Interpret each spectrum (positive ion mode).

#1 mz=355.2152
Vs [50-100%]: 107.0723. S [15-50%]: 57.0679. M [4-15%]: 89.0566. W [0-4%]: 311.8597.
[M+H]+ of C16H34O6S; a weak lead is 2-(2-dodecoxyethoxy)ethyl hydrogen sulfate, CCCCCCCCCCCCOCCOCCOS(=O)(=O)O or something close to it. Likely class: Organic sulfuric acids and derivatives. A better scan would help confirm this. Estimated probability 0.67. It comes off at 26.1 min.
Assigned peaks: 107.0723 C4H11O3+
Chance of each structure for C16H34O6S [M+H]+: 2-(2-dodecoxyethoxy)ethyl hydrogen sulfate, CCCCCCCCCCCCOCCOCCOS(=O)(=O)O 0.67; not listed 0.33

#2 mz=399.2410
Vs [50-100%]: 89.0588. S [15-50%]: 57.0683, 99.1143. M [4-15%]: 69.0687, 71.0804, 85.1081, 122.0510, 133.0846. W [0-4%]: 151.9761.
[M+H]+ of C18H38O7S; a weak lead is 2-[2-(2-dodecoxyethoxy)ethoxy]ethyl hydrogen sulfate, CCCCCCCCCCCCOCCOCCOCCOS(=O)(=O)O or something close to it. Likely class: Organic sulfuric acids and derivatives. Estimated probability 0.57. It comes off at 26.1 min.
Assigned peaks: 57.0683 C4H9+; 69.0687 C5H9+; 89.0588 C4H9O2+; 133.0846 C6H13O3+
Chance of each structure for C18H38O7S [M+H]+: 2-[2-(2-dodecoxyethoxy)ethoxy]ethyl hydrogen sulfate, CCCCCCCCCCCCOCCOCCOCCOS(=O)(=O)O 0.57; not listed 0.43

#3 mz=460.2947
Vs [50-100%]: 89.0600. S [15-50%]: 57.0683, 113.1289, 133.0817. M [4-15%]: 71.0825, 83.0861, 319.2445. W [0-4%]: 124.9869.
Small ions: 89.0600 C4H9O2+, 83.0861 C6H11+, 57.0683 C4H9+. Possible markers: 89.0600 (polyethylene glycol unit). It comes off at 26.2 min.

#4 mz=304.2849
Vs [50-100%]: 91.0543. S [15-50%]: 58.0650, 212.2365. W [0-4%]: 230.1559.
Ranked ion formulas (unconfirmed): C17H38NO3+ (90% of fragment height). If C17H38NO3+: main product ions: 212.2365 C14H30N+, 91.0543 C7H7+, 58.0650 C3H8N+. It comes off at 26.3 min.

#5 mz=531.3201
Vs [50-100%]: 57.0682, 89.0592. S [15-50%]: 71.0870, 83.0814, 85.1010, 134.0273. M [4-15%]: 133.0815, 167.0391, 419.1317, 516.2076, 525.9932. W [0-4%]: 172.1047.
[M+H]+ of C24H50O10S; a weak lead is CCCCCCCCCCCCOCCOCCOCCOCCOCCOCCOS(=O)(=O)O or something close to it. Estimated probability 0.69. It comes off at 26.3 min.
Assigned peaks: 57.0682 C4H9+; 71.0870 C5H11+; 85.1010 C6H13+; 89.0592 C4H9O2+; 167.0391 C5H11O4S+
Chance of each structure for C24H50O10S [M+H]+: CCCCCCCCCCCCOCCOCCOCCOCCOCCOCCOS(=O)(=O)O 0.69; not listed 0.31

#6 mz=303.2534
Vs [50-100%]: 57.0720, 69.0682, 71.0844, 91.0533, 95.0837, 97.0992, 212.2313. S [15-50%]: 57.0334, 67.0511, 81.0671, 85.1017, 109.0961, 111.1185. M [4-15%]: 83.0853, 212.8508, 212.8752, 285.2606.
Ion formula C17H35O4+; adduct and structure open. A better scan would help confirm this. Estimated probability 0.98. It comes off at 26.4 min.
Assigned peaks: 57.0334 C3H5O+; 69.0682 C5H9+; 71.0844 C5H11+; 83.0853 C6H11+; 85.1017 C6H13+; 91.0533 C7H7+; 95.0837 C7H11+; 111.1185 C8H15+

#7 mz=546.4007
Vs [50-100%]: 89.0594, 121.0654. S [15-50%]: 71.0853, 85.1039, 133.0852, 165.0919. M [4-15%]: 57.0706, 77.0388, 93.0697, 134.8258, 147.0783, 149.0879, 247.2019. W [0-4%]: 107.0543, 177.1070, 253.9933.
Tentatively CCCCCCCCCc1ccc(OCCOCCOCCOCCOCCOCCOCCO)cc1 (C29H52O8, [M+NH4]+). Likely class: Phenol ethers. Estimated probability 0.52. It comes off at 26.4 min.
Assigned peaks: 57.0706 C4H9+; 71.0853 C5H11+; 77.0388 C6H5+; 93.0697 C7H9+; 121.0654 C8H9O+; 165.0919 C10H13O2+
Chance of each structure for C29H52O8 [M+NH4]+: CCCCCCCCCc1ccc(OCCOCCOCCOCCOCCOCCOCCO)cc1 0.52; CCCCCCC(C)(C)c1ccc(OCCOCCOCCOCCOCCOCCOCCO)cc1 0.09; CCC(C)CCC(CC)c1ccc(OCCOCCOCCOCCOCCOCCOCCO)cc1 0.04; not listed 0.35

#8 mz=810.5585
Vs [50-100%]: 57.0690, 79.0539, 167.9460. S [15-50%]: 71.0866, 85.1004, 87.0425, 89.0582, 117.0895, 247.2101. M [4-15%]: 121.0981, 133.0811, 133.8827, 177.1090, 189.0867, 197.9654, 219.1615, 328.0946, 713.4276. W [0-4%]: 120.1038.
Ion formula probably C41H80NO14+. Estimated probability 0.53. It comes off at 26.4 min.
Assigned peaks: 57.0690 C4H9+; 71.0866 C5H11+; 79.0539 C6H7+; 85.1004 C6H13+; 87.0425 C4H7O2+; 89.0582 C4H9O2+; 117.0895 C6H13O2+
Chance of each structure for C41H76O14 [M+NH4]+: CCCCCCCCCc1ccc(OCCOCCOCCOCCOCCOCCOCCOCCOCCOCCOCCOCCOCCO)cc1 0.35; not listed 0.65

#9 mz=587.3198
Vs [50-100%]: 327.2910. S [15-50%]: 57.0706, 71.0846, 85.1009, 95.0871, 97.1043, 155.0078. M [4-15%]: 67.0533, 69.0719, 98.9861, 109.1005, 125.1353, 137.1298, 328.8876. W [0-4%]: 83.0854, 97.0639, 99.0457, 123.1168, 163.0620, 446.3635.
Likely the lipid LPI 17:0 (C26H51O12P, [M+H]+). Estimated probability 0.81. It comes off at 26.4 min.
Assigned peaks: 57.0706 C4H9+; 67.0533 C5H7+; 71.0846 C5H11+; 85.1009 C6H13+; 95.0871 C7H11+; 98.9861 H4O4P+; 109.1005 C8H13+; 327.2910 C20H39O3+

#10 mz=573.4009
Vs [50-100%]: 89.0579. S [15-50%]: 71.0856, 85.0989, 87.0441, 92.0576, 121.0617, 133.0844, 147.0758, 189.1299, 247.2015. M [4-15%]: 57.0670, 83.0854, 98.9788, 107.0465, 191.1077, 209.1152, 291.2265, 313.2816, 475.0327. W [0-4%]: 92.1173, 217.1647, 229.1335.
Small ions: 87.0441 C4H7O2+, 83.0854 C6H11+, 71.0856 C5H11+. It comes off at 26.4 min.

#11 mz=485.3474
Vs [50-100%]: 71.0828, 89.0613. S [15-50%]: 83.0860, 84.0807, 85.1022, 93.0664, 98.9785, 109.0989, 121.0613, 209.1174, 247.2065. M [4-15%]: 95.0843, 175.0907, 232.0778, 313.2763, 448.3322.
Small ions: 89.0613 C4H9O2+, 85.1022 C6H13+, 84.0807 C5H10N+, 83.0860 C6H11+. Possible markers: 89.0613 (polyethylene glycol unit), 84.0807 (lysine or pipecolate immonium). It comes off at 26.5 min.

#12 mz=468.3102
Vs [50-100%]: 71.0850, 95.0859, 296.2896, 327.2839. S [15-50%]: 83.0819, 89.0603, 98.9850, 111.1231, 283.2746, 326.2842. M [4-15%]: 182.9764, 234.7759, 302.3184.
Ion formula C22H47NO7P+; adduct and structure open. Likely class: Glycerophospholipids. Estimated probability 0.96. It comes off at 26.5 min.
Assigned peaks: 71.0850 C5H11+; 89.0603 C4H9O2+; 95.0859 C7H11+; 98.9850 H4O4P+

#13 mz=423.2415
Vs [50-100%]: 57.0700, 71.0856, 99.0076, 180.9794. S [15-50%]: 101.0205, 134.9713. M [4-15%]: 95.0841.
[M+H]+ of C20H38O7S; a weak lead is Docusate, CCCCC(CC)COC(=O)CC(C(=O)OCC(CC)CCCC)S(=O)(=O)O or something close to it. Likely class: Fatty Acyls. Estimated probability 0.63. It comes off at 26.5 min.
Assigned peaks: 57.0700 C4H9+; 71.0856 C5H11+; 95.0841 C7H11+; 99.0076 C4H3O3+; 180.9794 C4H5O6S+
Chance of each structure for C20H38O7S [M+H]+: Docusate, CCCCC(CC)COC(=O)CC(C(=O)OCC(CC)CCCC)S(=O)(=O)O 0.46; 1,4-dioctoxy-1,4-dioxobutane-2-sulfonic acid, CCCCCCCCOC(=O)CC(C(=O)OCCCCCCCC)S(=O)(=O)O 0.09; 3,4-bis(2-ethylhexoxy)-1,4-dioxobutane-1-sulfonic acid, CCCCC(CC)COC(=O)C(CC(=O)S(=O)(=O)O)OCC(CC)CCCC 0.06; 1,4-di(octan-3-yloxy)-1,4-dioxobutane-2-sulfonic acid, CCCCCC(CC)OC(=O)CC(C(=O)OC(CC)CCCCC)S(=O)(=O)O 0.04; 1,4-bis(6-methylheptoxy)-1,4-dioxobutane-2-sulfonic acid, CC(C)CCCCCOC(=O)CC(C(=O)OCCCCCC(C)C)S(=O)(=O)O 0.03; not listed 0.32

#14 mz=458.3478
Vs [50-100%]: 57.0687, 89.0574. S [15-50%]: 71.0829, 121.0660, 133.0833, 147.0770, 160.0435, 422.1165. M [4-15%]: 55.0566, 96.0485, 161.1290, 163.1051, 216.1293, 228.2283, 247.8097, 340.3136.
Ion formula probably C25H48NO6+. Much of the strong signal is not assigned to this ion. It comes off at 26.6 min.

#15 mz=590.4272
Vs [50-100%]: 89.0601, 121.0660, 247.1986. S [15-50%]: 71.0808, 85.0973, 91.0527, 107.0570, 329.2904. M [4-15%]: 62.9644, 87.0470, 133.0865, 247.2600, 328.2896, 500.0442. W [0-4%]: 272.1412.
Ion formula probably C31H60NO9+. Estimated probability 0.53. It comes off at 26.6 min.
Assigned peaks: 91.0527 C7H7+; 121.0660 C8H9O+

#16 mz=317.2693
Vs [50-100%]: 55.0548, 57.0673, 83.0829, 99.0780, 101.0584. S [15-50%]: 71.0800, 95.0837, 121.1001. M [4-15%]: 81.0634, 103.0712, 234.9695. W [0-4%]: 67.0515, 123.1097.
Ion formula probably C18H37O4+. Much of the strong signal is not assigned to this ion. It comes off at 26.6 min.

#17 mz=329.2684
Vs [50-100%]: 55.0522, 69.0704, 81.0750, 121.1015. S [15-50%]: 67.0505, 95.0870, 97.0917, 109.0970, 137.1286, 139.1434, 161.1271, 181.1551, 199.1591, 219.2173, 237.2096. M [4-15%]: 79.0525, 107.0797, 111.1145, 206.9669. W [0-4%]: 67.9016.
C19H37O4+; most likely C19H36O4 as [M+H]+. No structure assigned. Much of the strong signal is not assigned to this ion. It comes off at 26.6 min.

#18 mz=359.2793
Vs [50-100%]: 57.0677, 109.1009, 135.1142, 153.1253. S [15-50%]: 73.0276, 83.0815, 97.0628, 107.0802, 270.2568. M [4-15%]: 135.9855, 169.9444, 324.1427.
Ion formula probably C20H39O5+. Much of the strong signal is not assigned to this ion. It comes off at 26.7 min.

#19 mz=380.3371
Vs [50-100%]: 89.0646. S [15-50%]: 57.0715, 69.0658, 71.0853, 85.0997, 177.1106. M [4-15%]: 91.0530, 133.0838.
Ion formula C20H46NO5+; adduct and structure open. Much of the strong signal is not assigned to this ion. It comes off at 26.7 min.

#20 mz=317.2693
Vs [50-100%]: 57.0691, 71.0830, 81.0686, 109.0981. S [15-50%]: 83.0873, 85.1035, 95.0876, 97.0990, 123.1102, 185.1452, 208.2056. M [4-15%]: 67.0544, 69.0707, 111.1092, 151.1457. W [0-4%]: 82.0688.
Ion formula probably C18H37O4+. This ion alone may not settle the call. Much of the strong signal is not assigned to this ion. It comes off at 26.8 min.

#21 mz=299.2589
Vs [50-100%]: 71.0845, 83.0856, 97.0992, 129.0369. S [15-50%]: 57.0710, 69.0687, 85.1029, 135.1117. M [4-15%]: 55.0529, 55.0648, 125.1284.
Tentatively FA 18:1+1O, CCCCCCCCC1OC1CCCCCCCC(=O)O (C18H34O3, [M+H]+). Estimated probability 0.53. It comes off at 26.8 min.
Assigned peaks: 55.0529 C4H7+; 57.0710 C4H9+; 69.0687 C5H9+; 71.0845 C5H11+; 83.0856 C6H11+; 85.1029 C6H13+
Chance of each structure for C18H34O3 [M+H]+: FA 18:1+1O, CCCCCCCCC1OC1CCCCCCCC(=O)O 0.53; not listed 0.47

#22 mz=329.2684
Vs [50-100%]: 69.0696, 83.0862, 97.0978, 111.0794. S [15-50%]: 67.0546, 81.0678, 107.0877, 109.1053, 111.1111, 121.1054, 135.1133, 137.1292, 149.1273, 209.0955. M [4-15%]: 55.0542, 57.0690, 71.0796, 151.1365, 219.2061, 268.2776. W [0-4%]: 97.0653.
A weak lead: MG 16:1, C19H36O4, [M+H]+. Much of the strong signal is not assigned to this ion. It comes off at 26.8 min.

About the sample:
Source: Streptomyces sp.
Instrument: 6530A Q-TOF LC/MS
Sample metadata: strain: CC228A; latitude and longitude as deposited: 26.59 N, 102.03 W
Title: Mexican Actinobacterial Isolates
Tags: Streptomyces, Nocardia, Natural products
MassIVE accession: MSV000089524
